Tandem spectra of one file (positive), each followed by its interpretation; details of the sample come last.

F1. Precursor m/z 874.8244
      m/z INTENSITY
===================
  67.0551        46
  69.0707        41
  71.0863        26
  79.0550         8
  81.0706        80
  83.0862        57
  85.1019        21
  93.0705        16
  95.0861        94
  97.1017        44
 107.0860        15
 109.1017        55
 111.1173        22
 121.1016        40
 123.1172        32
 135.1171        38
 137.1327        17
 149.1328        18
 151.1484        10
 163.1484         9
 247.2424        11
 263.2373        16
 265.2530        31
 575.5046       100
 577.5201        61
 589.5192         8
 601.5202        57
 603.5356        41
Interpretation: Tentative composition C56H108NO5+. Another ion of the same compound would help confirm this. Estimated probability 0.73. The spectrum may be mixed. tR 1395 s. Collision energy 27.5.
Peak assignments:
- m/z 67.0551 C5H7+
- m/z 69.0707 C5H9+
- m/z 71.0863 C5H11+
- m/z 79.0550 C6H7+
- m/z 81.0706 C6H9+
- m/z 83.0862 C6H11+
- m/z 85.1019 C6H13+
- m/z 93.0705 C7H9+
- m/z 95.0861 C7H11+
- m/z 97.1017 C7H13+
- m/z 107.0860 C8H11+
- m/z 109.1017 C8H13+
- m/z 111.1173 C8H15+
- m/z 151.1484 C11H19+
- m/z 163.1484 C12H19+
- m/z 247.2424 C18H31+
- m/z 263.2373 C18H31O+
- m/z 265.2530 C18H33O+
- m/z 575.5046 C37H67O4+
- m/z 577.5201 C37H69O4+
- m/z 603.5356 C39H71O4+

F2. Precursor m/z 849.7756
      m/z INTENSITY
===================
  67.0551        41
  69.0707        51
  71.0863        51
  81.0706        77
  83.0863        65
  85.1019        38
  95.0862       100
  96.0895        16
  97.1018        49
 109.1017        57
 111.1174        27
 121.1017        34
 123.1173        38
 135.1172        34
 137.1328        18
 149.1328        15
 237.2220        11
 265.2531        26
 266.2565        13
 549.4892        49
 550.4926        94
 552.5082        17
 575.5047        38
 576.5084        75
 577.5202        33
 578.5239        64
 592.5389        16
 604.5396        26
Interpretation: Tentative composition C53H102NO6+. tR 1403 s. Collision energy 27.5.

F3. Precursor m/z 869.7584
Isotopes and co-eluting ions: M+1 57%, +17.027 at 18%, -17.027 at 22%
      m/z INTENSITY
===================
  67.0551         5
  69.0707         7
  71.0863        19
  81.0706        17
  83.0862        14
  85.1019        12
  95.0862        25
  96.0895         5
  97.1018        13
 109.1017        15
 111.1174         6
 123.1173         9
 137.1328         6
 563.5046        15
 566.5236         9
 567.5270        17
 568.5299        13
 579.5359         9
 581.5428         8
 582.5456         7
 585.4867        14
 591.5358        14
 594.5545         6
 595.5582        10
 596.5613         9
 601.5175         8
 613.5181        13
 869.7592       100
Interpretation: Tentative composition C54H102NaO6+. tR 1406 s. Collision energy 27.5.
Peak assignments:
- m/z 67.0551 C5H7+
- m/z 69.0707 C5H9+
- m/z 71.0863 C5H11+
- m/z 81.0706 C6H9+
- m/z 83.0862 C6H11+
- m/z 85.1019 C6H13+
- m/z 95.0862 C7H11+
- m/z 97.1018 C7H13+
- m/z 109.1017 C8H13+
- m/z 111.1174 C8H15+
- m/z 585.4867 C36H66NaO4+
- m/z 601.5175 C37H70NaO4+
- m/z 613.5181 C38H70NaO4+
- m/z 869.7592 C54H102NaO6+ (precursor)

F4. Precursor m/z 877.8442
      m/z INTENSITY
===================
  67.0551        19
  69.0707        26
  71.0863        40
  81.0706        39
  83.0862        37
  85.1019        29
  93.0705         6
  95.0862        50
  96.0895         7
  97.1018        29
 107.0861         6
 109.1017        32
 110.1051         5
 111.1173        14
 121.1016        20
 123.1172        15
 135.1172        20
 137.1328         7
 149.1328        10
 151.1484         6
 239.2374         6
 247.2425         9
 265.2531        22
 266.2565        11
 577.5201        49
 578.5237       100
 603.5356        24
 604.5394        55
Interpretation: Tentative composition C56H110NO5+. Likely class: Glycerolipids. What was isolated is the M+1 isotope of that ion. Estimated probability 0.90. The spectrum may be mixed. tR 1416 s. Collision energy 27.5.

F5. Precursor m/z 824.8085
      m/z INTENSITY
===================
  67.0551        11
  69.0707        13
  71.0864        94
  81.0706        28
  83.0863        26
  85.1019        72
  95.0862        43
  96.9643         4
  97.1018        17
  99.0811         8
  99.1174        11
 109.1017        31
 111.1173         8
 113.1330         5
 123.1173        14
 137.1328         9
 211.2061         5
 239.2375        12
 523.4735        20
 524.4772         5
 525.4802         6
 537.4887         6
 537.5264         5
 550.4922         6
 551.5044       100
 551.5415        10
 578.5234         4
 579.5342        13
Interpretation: Tentative composition C52H106NO5+. Estimated probability 0.75. The spectrum may be mixed. tR 1424 s. Collision energy 27.5.
Peak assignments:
- m/z 67.0551 C5H7+
- m/z 69.0707 C5H9+
- m/z 71.0864 C5H11+
- m/z 81.0706 C6H9+
- m/z 83.0863 C6H11+
- m/z 85.1019 C6H13+
- m/z 95.0862 C7H11+
- m/z 97.1018 C7H13+
- m/z 99.0811 C6H11O+
- m/z 99.1174 C7H15+
- m/z 109.1017 C8H13+
- m/z 111.1173 C8H15+
- m/z 113.1330 C8H17+
- m/z 211.2061 C14H27O+
- m/z 239.2375 C16H31O+
- m/z 537.5264 C35H69O3+
- m/z 551.5415 C36H71O3+

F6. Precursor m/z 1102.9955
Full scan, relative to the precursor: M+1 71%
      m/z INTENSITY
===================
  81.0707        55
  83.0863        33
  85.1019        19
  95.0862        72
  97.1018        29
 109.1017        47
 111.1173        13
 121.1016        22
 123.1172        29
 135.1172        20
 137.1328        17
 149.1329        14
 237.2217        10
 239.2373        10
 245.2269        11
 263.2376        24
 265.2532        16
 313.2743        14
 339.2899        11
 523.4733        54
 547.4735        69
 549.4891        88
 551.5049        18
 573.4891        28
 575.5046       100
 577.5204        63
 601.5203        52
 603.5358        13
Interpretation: Small ions: 111.1173 C8H15+, 109.1017 C8H13+, 97.1018 C7H13+, 95.0862 C7H11+, 85.1019 C6H13+, 83.0863 C6H11+, 81.0707 C6H9+. No formula scored well. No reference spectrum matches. tR 1432 s. Collision energy 27.5.

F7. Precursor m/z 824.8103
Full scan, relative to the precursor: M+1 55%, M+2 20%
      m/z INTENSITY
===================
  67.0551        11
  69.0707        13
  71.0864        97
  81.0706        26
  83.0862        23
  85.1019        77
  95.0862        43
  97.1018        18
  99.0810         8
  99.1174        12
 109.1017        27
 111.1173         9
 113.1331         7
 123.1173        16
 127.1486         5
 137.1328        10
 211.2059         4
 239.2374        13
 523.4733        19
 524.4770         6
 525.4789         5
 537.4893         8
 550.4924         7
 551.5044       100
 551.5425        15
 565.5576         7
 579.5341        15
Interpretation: Tentative composition C52H106NO5+. Estimated probability 0.75. tR 1444 s. Collision energy 27.5.
Peak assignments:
- m/z 67.0551 C5H7+
- m/z 69.0707 C5H9+
- m/z 71.0864 C5H11+
- m/z 81.0706 C6H9+
- m/z 83.0862 C6H11+
- m/z 85.1019 C6H13+
- m/z 95.0862 C7H11+
- m/z 97.1018 C7H13+
- m/z 99.0810 C6H11O+
- m/z 99.1174 C7H15+
- m/z 109.1017 C8H13+
- m/z 111.1173 C8H15+
- m/z 113.1331 C8H17+
- m/z 127.1486 C9H19+
- m/z 211.2059 C14H27O+
- m/z 239.2374 C16H31O+
- m/z 551.5425 C36H71O3+
- m/z 565.5576 C37H73O3+

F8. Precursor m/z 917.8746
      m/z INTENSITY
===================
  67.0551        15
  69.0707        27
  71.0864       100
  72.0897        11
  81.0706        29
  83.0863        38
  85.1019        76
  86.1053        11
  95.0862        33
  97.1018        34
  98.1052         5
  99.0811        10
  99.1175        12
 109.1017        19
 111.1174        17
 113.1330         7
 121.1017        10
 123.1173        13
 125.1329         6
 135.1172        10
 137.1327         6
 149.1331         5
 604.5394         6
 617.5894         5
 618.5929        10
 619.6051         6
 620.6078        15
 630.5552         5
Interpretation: Tentative composition C59H114NO5+. tR 1445 s. Collision energy 27.5.

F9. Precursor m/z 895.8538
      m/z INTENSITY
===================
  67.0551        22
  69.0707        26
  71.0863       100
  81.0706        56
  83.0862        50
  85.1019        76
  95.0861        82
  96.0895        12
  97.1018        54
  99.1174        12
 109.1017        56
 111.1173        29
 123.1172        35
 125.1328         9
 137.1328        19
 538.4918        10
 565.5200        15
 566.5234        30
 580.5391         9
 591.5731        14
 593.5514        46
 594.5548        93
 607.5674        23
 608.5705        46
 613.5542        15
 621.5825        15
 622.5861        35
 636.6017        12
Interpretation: Tentative composition C56H112NO6+. The spectrum may be mixed. tR 1447 s. Collision energy 27.5.

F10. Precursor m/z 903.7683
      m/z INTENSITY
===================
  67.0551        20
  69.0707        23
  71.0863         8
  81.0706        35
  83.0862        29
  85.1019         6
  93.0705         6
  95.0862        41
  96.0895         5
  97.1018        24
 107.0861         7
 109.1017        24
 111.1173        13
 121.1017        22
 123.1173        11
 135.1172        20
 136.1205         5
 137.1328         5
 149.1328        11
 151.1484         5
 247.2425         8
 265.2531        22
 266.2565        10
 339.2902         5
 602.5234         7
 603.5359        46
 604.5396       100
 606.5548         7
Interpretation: Small ions: 111.1173 C8H15+, 109.1017 C8H13+, 107.0861 C8H11+, 97.1018 C7H13+, 95.0862 C7H11+, 93.0705 C7H9+, 85.1019 C6H13+, 83.0862 C6H11+, 81.0706 C6H9+, 71.0863 C5H11+, 69.0707 C5H9+, 67.0551 C5H7+. No formula scored well. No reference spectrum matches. The spectrum may be mixed. tR 1451 s. Collision energy 27.5.

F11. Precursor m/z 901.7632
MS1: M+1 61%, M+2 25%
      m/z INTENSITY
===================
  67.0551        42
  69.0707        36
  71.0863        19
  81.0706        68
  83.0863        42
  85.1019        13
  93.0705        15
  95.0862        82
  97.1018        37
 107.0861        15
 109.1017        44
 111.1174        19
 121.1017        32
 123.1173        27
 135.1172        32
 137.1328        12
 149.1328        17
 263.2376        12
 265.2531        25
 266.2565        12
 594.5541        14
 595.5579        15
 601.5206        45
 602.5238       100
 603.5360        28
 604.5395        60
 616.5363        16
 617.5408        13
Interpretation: The ion is C55H106KO6+. Likely class: Glycerolipids. Another ion of the same compound would help confirm this. Estimated probability 0.98. tR 1454 s. Collision energy 27.5.
Peak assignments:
- m/z 67.0551 C5H7+
- m/z 69.0707 C5H9+
- m/z 71.0863 C5H11+
- m/z 81.0706 C6H9+
- m/z 83.0863 C6H11+
- m/z 85.1019 C6H13+
- m/z 93.0705 C7H9+
- m/z 95.0862 C7H11+
- m/z 97.1018 C7H13+
- m/z 107.0861 C8H11+
- m/z 109.1017 C8H13+
- m/z 111.1174 C8H15+
- m/z 263.2376 C18H31O+
- m/z 265.2531 C18H33O+
- m/z 603.5360 C39H71O4+

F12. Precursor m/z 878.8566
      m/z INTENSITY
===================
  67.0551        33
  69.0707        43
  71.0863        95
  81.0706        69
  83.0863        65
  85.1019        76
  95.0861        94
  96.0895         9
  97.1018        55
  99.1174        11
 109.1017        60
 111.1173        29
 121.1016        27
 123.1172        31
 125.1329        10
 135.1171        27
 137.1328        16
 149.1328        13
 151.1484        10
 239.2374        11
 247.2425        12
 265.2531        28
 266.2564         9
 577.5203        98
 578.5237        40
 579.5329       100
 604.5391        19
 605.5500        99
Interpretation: Small ions: 151.1484 C11H19+, 125.1329 C9H17+, 111.1173 C8H15+, 109.1017 C8H13+, 99.1174 C7H15+, 97.1018 C7H13+, 95.0861 C7H11+, 85.1019 C6H13+, 83.0863 C6H11+, 81.0706 C6H9+, 71.0863 C5H11+, 69.0707 C5H9+, 67.0551 C5H7+. No formula scored well. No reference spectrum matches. The spectrum may be mixed. tR 1466 s. Collision energy 27.5.

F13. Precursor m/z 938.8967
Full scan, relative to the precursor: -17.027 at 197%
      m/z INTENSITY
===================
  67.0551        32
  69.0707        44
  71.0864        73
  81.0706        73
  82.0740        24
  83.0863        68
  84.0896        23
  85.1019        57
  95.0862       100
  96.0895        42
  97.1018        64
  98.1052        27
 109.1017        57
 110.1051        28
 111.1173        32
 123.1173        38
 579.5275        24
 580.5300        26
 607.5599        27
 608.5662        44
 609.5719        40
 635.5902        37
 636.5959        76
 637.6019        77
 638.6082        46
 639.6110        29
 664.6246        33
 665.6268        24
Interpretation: Small ions: 111.1173 C8H15+, 109.1017 C8H13+, 97.1018 C7H13+, 95.0862 C7H11+, 85.1019 C6H13+, 83.0863 C6H11+, 81.0706 C6H9+, 71.0864 C5H11+, 69.0707 C5H9+, 67.0551 C5H7+. No formula scored well. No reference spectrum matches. tR 1483 s. Collision energy 27.5.

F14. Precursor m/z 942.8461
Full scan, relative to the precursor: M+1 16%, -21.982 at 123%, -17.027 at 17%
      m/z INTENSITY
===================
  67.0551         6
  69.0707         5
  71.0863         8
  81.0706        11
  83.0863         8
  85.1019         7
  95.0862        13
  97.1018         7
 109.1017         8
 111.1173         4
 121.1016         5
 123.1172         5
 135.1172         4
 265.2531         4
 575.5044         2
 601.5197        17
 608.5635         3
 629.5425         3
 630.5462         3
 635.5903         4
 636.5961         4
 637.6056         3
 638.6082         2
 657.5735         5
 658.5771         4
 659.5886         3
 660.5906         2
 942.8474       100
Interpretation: Tentative composition C58H113NNaO6+. Another ion of the same compound would help confirm this. Estimated probability 0.89. tR 1484 s. Collision energy 27.5.
Peak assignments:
- m/z 67.0551 C5H7+
- m/z 69.0707 C5H9+
- m/z 71.0863 C5H11+
- m/z 81.0706 C6H9+
- m/z 83.0863 C6H11+
- m/z 85.1019 C6H13+
- m/z 95.0862 C7H11+
- m/z 97.1018 C7H13+
- m/z 109.1017 C8H13+
- m/z 111.1173 C8H15+
- m/z 265.2531 C18H33O+
- m/z 601.5197 C37H70NaO4+
- m/z 630.5462 C38H73NNaO4+
- m/z 636.5961 C40H78NO4+
- m/z 658.5771 C40H77NNaO4+
- m/z 942.8474 C58H113NNaO6+ (precursor)

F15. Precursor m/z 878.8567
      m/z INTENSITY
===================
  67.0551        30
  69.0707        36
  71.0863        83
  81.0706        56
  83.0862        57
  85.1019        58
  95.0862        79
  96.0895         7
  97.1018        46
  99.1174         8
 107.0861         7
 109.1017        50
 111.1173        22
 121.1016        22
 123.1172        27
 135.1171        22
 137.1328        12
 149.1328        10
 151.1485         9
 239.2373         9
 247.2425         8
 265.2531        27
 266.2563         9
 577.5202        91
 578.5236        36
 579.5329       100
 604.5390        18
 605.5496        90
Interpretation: Small ions: 151.1485 C11H19+, 111.1173 C8H15+, 109.1017 C8H13+, 107.0861 C8H11+, 99.1174 C7H15+, 97.1018 C7H13+, 95.0862 C7H11+, 85.1019 C6H13+, 83.0862 C6H11+, 81.0706 C6H9+, 71.0863 C5H11+, 69.0707 C5H9+, 67.0551 C5H7+. No formula scored well. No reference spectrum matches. The spectrum may be mixed. tR 1488 s. Collision energy 27.5.

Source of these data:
Organism: Homo sapiens
MS platform: Thermo Q Exactive Orbitrap
This injection: clinical group: healthy; extract: hexane phase (neutral lipids); material: adipose tissue; extraction phase: HEX; chromatography: Reversed phase; Thermo Accucore C18 (150 x 2.1mm,2.6um); sample source: Abdominal WAT
Title: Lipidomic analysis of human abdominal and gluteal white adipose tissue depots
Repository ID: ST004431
